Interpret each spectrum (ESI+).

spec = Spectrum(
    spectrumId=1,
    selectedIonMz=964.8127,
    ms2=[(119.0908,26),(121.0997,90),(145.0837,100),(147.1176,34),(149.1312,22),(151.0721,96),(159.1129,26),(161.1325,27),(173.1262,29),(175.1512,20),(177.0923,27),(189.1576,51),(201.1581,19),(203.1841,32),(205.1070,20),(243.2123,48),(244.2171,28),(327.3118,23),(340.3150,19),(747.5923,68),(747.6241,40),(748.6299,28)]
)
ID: By mass alone: 161.1325 C12H17+, 147.1176 C11H15+. No formula scored well. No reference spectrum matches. Retention 525 s. Energy setting: 20.

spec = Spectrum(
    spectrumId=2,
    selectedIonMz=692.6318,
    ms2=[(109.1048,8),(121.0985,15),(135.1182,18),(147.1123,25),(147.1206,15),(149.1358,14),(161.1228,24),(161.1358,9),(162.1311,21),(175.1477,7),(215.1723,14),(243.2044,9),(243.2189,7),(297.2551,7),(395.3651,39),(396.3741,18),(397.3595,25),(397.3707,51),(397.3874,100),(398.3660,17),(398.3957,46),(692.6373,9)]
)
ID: Best ion formula, uncertain: C47H82NO2+. Much of the strong signal is not assigned to this ion. Retention 539 s. Energy setting: 20.

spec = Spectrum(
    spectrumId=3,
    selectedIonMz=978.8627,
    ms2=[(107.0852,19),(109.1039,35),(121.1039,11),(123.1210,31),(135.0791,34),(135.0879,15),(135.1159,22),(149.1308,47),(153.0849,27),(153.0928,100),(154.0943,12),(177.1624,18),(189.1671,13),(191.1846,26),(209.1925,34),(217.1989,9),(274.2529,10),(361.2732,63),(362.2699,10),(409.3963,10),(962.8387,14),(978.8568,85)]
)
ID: No formula scored well. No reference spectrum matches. Retention 550 s. Energy setting: 20.

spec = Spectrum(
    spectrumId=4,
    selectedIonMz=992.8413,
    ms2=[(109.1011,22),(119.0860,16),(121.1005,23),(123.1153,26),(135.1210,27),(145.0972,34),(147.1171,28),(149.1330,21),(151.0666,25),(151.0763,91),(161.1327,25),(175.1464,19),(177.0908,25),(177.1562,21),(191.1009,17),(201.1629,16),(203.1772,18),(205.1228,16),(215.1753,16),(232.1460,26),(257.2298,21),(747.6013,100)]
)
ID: By mass alone: 161.1327 C12H17+, 149.1330 C11H17+, 147.1171 C11H15+, 119.0860 C9H11+, 109.1011 C8H13+. No formula scored well. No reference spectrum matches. Retention 554 s. Energy setting: 20.

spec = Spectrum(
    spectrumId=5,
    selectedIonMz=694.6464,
    ms2=[(111.1182,4),(121.0963,6),(135.1186,14),(147.1174,5,"C11H15+"),(148.1189,6),(149.1337,7,"C11H17+"),(161.1279,4),(161.1379,13),(165.1641,3),(165.1755,5),(189.1670,9),(193.1938,8,"C14H25+"),(203.1875,7),(217.1902,4),(217.2029,4),(218.1956,5),(243.2228,5),(397.2950,4),(397.3818,100,"C29H49+"),(398.3851,41),(398.7415,4),(399.3903,8)]
)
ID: Likely SE 29:1/18:2, CCCCCC=CCC=CCCCCCCCC(=O)OC1CCC2(C)C(=CCC3C2CCC2(C)C(C(C)CCC(CC)C(C)C)CCC32)C1 or a close isomer (C47H80O2, [M+NH4]+). Confidence 0.75. Retention 561 s. Energy setting: 20.
Ranked candidates for C47H80O2 [M+NH4]+: SE 29:1/18:2, CCCCCC=CCC=CCCCCCCCC(=O)OC1CCC2(C)C(=CCC3C2CCC2(C)C(C(C)CCC(CC)C(C)C)CCC32)C1: 0.20; CCCCCCC=CC=CCCCCCCCC(=O)OC1CCC2(C)C(=CCC3C2CCC2(C)C(C(C)CCC(CC)C(C)C)CCC32)C1: 0.13; CC=C(CCC(C)C1CCC2C3CC=C4CC(OC(=O)CCCCCCCC=CCCCCCCCC)CCC4(C)C3CCC12C)C(C)C: 0.09; CCCCCCCCCC=CCCCCCCCC(=O)OC1CCC2(C)C(=CCC3C2CCC2(C)C(C(C)C=CC(C)C(C)C)CCC32)C1: 0.06; CCCCCCC=CCCCCCCCCCC(=O)OC1CCC2(C)C(=CCC3C2CCC2(C)C(C(C)C=CC(CC)C(C)C)CCC32)C1: 0.05; other: 0.47

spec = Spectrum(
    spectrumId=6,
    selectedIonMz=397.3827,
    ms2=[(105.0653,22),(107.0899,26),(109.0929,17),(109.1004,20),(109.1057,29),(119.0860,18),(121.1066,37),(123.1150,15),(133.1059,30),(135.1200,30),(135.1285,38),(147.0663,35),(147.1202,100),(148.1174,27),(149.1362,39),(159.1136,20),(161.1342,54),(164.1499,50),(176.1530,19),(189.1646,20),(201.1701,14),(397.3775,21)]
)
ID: Best ion formula, uncertain: C29H49+. Possibly formed in the source. Much of the strong signal is not assigned to this ion. Retention 562 s. Energy setting: 20.

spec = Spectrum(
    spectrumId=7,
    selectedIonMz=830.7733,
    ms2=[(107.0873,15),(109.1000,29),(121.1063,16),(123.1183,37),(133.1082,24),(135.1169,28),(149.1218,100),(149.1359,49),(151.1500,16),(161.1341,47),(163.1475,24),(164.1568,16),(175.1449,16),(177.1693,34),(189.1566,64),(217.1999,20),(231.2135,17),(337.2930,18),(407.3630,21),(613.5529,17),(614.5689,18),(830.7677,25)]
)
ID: Best ion formula, uncertain: C57H100NO2+. A better scan would help confirm this. Much of the strong signal is not assigned to this ion. Retention 566 s. Energy setting: 20.

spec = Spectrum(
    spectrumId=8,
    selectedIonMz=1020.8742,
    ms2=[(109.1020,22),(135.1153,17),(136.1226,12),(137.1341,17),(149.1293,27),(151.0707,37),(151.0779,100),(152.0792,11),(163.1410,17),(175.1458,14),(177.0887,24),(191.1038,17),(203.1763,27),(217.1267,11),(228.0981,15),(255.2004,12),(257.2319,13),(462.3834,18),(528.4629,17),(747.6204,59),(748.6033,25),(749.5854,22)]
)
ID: By mass alone: 109.1020 C8H13+. No formula scored well. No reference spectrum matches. Retention 582 s. Energy setting: 20.

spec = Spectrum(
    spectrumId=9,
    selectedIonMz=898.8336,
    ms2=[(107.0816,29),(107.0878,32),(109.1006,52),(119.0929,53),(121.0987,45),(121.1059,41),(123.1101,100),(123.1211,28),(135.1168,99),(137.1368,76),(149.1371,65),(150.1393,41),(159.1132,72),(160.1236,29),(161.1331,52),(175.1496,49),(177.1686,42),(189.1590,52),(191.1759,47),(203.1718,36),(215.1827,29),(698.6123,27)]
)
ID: By mass alone: 161.1331 C12H17+, 135.1168 C10H15+. No formula scored well. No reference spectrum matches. Retention 594 s. Energy setting: 20.

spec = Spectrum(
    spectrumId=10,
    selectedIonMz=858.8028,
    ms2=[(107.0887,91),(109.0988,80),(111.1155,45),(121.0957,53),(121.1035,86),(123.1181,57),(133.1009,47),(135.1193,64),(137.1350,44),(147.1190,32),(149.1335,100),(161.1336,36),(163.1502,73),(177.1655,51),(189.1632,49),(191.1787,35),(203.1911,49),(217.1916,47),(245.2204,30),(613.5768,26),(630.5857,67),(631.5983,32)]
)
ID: Best ion formula, uncertain: C59H104NO2+. A better scan would help confirm this. Much of the strong signal is not assigned to this ion. Retention 595 s. Energy setting: 20.

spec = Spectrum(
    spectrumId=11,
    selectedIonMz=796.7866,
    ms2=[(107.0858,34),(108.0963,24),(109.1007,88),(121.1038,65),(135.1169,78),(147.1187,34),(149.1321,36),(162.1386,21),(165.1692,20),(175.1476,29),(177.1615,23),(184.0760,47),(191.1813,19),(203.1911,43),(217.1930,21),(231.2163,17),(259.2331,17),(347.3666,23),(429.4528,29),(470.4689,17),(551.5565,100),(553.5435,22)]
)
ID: By mass alone: 135.1169 C10H15+, 107.0858 C8H11+. No formula scored well. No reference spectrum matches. Retention 599 s. Energy setting: 20.

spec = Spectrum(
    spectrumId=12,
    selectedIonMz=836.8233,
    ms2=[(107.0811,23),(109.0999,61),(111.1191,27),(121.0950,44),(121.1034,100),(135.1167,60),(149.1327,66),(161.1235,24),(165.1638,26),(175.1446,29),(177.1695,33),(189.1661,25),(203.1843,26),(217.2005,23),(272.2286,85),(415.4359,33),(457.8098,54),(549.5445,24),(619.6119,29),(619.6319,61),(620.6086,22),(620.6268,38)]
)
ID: By mass alone: 165.1638 C12H21+, 149.1327 C11H17+, 135.1167 C10H15+. No formula scored well. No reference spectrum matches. Retention 611 s. Energy setting: 20.

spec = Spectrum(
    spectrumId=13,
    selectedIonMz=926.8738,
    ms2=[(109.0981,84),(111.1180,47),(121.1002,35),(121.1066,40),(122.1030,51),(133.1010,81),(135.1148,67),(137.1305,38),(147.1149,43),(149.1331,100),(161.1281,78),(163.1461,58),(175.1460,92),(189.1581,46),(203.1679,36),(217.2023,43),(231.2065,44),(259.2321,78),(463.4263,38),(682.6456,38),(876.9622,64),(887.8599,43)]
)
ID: By mass alone: 149.1331 C11H17+, 133.1010 C10H13+, 111.1180 C8H15+. No formula scored well. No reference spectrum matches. Retention 624 s. Energy setting: 20.

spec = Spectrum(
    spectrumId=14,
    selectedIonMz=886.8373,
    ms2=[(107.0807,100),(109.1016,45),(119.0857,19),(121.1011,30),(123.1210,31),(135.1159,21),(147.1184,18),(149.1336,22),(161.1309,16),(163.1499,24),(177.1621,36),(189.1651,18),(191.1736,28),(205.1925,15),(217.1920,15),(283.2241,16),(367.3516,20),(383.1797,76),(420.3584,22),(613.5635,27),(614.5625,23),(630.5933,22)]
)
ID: By mass alone: 149.1336 C11H17+, 121.1011 C9H13+, 119.0857 C9H11+, 109.1016 C8H13+, 107.0807 C3H11N2O2+. No formula scored well. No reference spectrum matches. Retention 626 s. Energy setting: 20.

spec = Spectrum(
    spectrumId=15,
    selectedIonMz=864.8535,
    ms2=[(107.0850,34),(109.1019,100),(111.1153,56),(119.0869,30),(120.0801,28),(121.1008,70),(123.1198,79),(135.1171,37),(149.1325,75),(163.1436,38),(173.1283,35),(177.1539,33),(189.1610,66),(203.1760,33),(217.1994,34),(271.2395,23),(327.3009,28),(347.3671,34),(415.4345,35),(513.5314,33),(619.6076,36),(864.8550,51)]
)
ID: By mass alone: 163.1436 C7H19N2O2+, 149.1325 C11H17+, 135.1171 C10H15+, 109.1019 C8H13+. No formula scored well. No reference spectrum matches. Retention 643 s. Energy setting: 20.

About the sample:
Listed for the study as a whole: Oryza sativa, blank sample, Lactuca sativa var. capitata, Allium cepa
Acquired on: Waters Xevo G2 Q-Tof
This injection: organism: Allium cepa; growth med: soil (promix and vermiculite); tissue: leaf, stem; cultivar: Aichiwase white
Data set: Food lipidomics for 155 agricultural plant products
